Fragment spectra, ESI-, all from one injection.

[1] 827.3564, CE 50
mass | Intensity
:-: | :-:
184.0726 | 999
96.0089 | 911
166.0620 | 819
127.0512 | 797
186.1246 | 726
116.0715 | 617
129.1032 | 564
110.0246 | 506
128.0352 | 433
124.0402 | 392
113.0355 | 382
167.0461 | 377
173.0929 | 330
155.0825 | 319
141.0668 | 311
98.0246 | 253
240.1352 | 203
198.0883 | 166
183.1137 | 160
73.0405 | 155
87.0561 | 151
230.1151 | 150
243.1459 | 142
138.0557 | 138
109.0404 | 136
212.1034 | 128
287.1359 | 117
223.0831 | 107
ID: Small ions: 173.0929 C7H13N2O3-, 155.0825 C7H11N2O2-, 141.0668 C6H9N2O2-, 138.0557 C7H8NO2-, 129.1032 C6H13N2O-, 128.0352 C5H6NO3-, 127.0512 C5H7N2O2-, 124.0402 C6H6NO2-, 116.0715 C5H10NO2-, 113.0355 C4H5N2O2-, 110.0246 C5H4NO2-, 109.0404 C5H5N2O-, 98.0246 C4H4NO2-, 96.0089 C4H2NO2-, 87.0561 C3H7N2O-, 73.0405 C2H5N2O-.

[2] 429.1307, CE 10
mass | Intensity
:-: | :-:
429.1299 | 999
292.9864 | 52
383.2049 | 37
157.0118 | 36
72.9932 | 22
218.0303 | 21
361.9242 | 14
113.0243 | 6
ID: Best ion formula, uncertain: C21H21N2O8-.

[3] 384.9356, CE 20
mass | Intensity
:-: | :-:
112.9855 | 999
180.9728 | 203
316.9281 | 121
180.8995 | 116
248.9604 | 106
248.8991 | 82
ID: Reads as inorganic or metal-containing ion. Estimated probability 0.80.

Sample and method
Source given for the study: Homo sapiens
Project: Recurrent unidentified spectra of human plasma (consensus spectra)
